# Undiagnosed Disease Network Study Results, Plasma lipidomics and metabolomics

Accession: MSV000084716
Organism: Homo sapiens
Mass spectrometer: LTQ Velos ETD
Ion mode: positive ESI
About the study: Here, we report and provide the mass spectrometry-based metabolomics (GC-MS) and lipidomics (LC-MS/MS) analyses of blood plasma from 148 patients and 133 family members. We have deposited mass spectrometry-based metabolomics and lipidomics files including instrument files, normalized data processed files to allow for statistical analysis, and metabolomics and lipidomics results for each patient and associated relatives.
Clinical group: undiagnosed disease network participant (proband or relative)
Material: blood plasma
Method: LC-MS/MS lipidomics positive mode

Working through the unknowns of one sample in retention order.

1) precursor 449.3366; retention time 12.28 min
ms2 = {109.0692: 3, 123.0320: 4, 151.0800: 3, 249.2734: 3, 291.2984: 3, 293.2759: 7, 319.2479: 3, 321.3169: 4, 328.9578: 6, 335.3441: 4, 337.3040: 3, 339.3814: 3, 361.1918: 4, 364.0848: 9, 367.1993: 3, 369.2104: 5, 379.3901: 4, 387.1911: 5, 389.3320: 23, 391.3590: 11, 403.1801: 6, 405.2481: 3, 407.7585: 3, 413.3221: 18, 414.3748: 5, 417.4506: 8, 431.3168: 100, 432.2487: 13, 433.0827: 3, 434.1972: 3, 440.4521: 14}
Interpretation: Tentative composition C26H45N2O4+. A better scan would help confirm this. Some main peaks are unassigned, so the spectrum may be mixed.

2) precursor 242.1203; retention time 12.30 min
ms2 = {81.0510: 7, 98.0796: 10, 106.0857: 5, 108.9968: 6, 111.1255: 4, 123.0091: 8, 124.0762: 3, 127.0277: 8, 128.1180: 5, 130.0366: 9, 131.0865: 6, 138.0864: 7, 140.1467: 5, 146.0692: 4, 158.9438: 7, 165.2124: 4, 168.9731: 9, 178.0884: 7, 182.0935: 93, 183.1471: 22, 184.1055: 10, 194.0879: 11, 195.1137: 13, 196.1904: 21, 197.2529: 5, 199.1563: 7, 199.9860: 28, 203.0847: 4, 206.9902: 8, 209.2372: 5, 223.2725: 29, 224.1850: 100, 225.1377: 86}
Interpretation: Tentative composition C12H20NO2S+. A better scan would help confirm this. Some main peaks are unassigned, so the spectrum may be mixed.

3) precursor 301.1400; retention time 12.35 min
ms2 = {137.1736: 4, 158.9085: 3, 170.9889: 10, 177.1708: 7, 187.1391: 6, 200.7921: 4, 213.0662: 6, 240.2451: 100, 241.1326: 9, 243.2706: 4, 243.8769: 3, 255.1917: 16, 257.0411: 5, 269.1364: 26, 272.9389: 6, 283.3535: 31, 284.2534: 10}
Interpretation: Tentative composition C16H22NaO4+. A better scan would help confirm this.

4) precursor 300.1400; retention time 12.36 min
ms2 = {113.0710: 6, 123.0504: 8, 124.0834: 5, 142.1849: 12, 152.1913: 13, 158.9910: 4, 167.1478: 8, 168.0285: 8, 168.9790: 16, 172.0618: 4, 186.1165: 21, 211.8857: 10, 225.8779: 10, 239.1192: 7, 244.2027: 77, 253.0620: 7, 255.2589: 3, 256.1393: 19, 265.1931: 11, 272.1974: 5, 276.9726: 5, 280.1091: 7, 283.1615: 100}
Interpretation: Tentative composition C10H18N7O4+.

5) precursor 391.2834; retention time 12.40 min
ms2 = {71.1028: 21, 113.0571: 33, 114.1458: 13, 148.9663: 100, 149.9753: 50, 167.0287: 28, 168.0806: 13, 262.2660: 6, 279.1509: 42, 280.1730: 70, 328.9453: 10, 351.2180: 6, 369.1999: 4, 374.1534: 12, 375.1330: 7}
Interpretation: Tentative composition C24H39O4+. A better scan would help confirm this. Some main peaks are unassigned, so the spectrum may be mixed.

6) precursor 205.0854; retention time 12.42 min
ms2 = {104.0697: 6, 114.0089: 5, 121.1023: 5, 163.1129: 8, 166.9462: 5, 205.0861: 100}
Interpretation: Tentative composition C12H13O3+. A better scan would help confirm this.

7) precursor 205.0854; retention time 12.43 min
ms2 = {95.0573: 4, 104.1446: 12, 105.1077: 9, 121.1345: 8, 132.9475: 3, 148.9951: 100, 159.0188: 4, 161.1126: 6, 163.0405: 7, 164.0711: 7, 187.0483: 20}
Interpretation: Ion formula C12H13O3+; adduct and structure open. A better scan would help confirm this. Some main peaks are unassigned, so the spectrum may be mixed.

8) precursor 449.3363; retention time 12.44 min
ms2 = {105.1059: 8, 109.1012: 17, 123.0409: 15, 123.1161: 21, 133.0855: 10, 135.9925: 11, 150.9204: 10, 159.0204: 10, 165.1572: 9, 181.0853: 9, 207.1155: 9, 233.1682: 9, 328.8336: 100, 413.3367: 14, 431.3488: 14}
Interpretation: Tentative composition C26H45N2O4+. A better scan would help confirm this.

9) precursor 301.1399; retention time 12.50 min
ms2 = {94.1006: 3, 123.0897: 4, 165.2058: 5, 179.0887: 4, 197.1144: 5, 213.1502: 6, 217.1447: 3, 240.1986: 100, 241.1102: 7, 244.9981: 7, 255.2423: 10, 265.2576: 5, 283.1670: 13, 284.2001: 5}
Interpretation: Tentative composition C16H22NaO4+. A better scan would help confirm this.

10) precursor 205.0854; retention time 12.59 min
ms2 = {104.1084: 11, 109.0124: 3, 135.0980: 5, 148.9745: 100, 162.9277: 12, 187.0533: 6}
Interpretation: Tentative composition C12H13O3+. A better scan would help confirm this. Some main peaks are unassigned, so the spectrum may be mixed.

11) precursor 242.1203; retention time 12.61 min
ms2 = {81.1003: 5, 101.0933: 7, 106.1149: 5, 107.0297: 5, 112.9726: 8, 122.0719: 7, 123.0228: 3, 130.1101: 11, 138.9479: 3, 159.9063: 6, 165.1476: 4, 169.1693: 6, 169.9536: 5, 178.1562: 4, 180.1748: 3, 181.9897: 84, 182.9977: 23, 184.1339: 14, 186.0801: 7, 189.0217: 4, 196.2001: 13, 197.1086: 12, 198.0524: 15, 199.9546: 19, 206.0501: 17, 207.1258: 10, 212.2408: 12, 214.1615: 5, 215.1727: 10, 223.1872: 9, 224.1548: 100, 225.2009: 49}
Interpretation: Tentative composition C12H20NO2S+. A better scan would help confirm this. Some main peaks are unassigned, so the spectrum may be mixed.

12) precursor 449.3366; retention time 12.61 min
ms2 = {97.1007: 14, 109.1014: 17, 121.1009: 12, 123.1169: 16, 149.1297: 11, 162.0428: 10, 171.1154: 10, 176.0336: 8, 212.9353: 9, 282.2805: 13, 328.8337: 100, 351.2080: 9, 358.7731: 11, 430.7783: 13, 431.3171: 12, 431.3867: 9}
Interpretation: Tentative composition C26H45N2O4+. A better scan would help confirm this.

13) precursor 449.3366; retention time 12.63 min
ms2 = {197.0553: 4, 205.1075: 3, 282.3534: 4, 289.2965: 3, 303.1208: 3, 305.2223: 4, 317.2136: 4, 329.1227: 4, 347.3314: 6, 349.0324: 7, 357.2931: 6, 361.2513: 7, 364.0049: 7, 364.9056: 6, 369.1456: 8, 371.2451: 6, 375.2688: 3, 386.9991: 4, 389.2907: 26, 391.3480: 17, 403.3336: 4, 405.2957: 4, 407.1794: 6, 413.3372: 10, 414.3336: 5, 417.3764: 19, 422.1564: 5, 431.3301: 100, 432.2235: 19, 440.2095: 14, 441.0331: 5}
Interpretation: Tentative composition C26H45N2O4+. A better scan would help confirm this.

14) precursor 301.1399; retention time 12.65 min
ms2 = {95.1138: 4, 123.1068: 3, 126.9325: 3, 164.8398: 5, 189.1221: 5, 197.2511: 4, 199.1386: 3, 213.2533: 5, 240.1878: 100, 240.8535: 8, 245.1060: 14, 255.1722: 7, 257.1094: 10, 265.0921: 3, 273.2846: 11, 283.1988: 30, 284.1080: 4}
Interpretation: Tentative composition C16H22NaO4+. A better scan would help confirm this.

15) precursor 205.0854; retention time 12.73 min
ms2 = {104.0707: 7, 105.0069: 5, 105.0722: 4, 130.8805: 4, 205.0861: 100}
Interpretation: Tentative composition C12H13O3+. A better scan would help confirm this.

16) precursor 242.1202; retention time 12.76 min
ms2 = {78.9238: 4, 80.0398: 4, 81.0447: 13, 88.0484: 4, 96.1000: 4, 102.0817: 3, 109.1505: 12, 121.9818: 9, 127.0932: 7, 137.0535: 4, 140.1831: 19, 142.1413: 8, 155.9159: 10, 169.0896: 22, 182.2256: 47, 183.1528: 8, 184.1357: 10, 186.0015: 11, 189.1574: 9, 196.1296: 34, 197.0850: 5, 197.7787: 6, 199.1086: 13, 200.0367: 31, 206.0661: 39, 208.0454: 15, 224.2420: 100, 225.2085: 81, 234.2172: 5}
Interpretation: Tentative composition C12H20NO2S+. A better scan would help confirm this. Some main peaks are unassigned, so the spectrum may be mixed.
